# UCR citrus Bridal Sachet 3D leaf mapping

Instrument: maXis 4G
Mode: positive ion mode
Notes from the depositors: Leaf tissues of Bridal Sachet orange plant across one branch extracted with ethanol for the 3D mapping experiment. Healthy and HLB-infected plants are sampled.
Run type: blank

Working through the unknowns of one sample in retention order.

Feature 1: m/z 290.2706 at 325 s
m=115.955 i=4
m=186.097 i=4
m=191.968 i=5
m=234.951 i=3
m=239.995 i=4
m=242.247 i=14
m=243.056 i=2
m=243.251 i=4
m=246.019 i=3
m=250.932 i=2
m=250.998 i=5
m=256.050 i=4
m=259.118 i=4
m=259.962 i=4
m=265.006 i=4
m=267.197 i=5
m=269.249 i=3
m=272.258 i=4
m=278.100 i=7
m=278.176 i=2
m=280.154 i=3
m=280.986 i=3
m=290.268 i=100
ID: Tentative composition C16H36NO3+. A better scan would help confirm this.

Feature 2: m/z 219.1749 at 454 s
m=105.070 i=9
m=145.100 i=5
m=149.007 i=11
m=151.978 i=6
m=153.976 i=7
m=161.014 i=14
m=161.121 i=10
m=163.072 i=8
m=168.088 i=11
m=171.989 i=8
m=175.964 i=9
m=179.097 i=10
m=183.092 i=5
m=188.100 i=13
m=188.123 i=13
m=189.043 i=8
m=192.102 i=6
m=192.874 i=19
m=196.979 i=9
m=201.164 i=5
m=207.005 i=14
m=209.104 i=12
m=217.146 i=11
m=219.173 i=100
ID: Tentative composition C15H23O+. A better scan would help confirm this. Much of the strong signal is not assigned to this ion.

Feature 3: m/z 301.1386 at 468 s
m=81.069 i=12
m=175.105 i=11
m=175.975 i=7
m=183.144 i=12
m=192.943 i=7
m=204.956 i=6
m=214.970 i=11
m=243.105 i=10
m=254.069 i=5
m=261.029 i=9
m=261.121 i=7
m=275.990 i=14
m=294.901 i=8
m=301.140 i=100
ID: Tentative composition C16H22NaO4+. A better scan would help confirm this.

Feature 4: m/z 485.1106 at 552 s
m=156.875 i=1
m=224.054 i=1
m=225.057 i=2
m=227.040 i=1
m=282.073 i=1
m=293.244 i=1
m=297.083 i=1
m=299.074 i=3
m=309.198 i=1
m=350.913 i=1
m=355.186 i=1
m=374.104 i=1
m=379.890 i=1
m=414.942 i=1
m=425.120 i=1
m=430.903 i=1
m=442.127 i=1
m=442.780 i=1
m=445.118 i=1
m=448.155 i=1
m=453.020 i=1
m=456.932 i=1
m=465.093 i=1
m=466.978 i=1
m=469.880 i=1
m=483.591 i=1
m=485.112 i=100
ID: Tentative composition C23H21F3N2NaO3S+. This ion alone may not settle the call.

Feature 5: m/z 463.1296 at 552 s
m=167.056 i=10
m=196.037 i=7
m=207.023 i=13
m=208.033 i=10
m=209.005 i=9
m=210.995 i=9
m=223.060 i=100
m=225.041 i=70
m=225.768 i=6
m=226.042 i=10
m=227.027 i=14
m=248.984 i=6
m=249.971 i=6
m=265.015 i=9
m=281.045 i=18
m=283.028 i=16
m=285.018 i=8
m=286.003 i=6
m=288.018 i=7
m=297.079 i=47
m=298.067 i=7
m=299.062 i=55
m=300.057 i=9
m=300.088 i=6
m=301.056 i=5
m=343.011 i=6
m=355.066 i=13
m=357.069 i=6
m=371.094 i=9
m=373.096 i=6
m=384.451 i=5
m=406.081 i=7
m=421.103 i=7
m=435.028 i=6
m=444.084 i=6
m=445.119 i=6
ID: Tentative composition C23H22F3N2O3S+. Confidence 0.55.
Annotated peaks: 445.119 = C23H20F3N2O2S+ (H2O lost); 421.103 = C22H20F3O3S+ (CH2N2 lost); 301.056 = C16H8F3N2O+; 265.015 = C10H8F3O3S+; 223.060 = C9H13F2O2S+

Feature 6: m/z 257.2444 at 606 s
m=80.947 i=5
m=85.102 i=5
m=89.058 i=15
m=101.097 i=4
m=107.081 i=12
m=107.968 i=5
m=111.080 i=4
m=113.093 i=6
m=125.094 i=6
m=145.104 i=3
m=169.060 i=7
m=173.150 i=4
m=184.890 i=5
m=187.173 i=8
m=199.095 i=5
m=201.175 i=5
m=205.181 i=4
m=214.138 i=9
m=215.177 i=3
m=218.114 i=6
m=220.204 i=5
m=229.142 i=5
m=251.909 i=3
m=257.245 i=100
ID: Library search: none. No formula scored well.

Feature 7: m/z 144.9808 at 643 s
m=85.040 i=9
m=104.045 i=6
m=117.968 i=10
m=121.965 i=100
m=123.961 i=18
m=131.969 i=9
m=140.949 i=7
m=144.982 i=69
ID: Likely inorganic or metal-containing ion. Confidence 0.80.

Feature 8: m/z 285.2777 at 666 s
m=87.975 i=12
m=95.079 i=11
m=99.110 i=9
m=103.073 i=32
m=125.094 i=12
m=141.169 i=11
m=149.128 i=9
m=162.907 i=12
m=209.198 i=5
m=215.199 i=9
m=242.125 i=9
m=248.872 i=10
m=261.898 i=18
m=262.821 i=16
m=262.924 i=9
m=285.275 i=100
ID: Tentative composition C18H37O2+. A better scan would help confirm this. Much of the strong signal is not assigned to this ion.

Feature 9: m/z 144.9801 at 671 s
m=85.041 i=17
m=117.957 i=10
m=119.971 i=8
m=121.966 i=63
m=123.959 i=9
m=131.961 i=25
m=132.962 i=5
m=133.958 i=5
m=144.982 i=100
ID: Likely inorganic or metal-containing ion. Confidence 0.80.

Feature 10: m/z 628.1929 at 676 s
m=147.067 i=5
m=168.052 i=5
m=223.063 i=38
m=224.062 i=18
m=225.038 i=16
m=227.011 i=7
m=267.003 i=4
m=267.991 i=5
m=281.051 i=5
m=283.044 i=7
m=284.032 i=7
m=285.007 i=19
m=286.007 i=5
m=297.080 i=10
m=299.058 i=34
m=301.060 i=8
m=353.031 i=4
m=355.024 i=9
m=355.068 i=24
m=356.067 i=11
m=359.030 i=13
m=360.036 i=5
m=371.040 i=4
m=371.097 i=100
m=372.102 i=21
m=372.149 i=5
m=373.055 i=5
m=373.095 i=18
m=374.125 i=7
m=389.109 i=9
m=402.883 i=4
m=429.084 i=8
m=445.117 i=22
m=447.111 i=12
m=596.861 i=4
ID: Likely siloxane background ion. Confidence 0.95.

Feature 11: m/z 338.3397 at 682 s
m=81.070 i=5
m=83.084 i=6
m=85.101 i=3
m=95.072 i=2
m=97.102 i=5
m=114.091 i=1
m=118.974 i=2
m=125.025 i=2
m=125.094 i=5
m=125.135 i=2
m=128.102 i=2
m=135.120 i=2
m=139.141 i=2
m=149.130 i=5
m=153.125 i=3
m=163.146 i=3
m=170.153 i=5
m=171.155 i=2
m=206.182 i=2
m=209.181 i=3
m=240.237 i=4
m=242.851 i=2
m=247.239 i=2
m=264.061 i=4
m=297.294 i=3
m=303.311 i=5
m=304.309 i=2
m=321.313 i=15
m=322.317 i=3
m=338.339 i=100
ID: A weak lead: FA 22:1 amide, C22H43NO, [M+H]+.

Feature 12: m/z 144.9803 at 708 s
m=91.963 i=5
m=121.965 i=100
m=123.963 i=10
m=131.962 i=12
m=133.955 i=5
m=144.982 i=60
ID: Likely inorganic or metal-containing ion. Confidence 0.80.

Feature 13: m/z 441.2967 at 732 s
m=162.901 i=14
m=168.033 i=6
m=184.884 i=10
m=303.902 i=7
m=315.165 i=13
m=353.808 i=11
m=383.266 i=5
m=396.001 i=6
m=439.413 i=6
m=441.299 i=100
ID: Ion formula C26H42NaO4+; adduct and structure open. This ion alone may not settle the call.

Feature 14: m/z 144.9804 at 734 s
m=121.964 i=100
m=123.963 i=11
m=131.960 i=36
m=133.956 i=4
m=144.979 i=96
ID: Likely inorganic or metal-containing ion. Confidence 0.80.

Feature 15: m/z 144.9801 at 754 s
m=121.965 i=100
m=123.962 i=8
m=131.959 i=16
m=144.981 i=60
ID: Likely inorganic or metal-containing ion. Confidence 0.80.

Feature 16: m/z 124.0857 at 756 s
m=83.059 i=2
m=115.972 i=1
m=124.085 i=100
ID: Ion formula C6H10N3+; adduct and structure open. A better scan would help confirm this. Confidence 0.92.
Annotated peaks: 124.085 = C6H10N3+ precursor; 83.059 = C4H7N2+ (C2H3N lost)
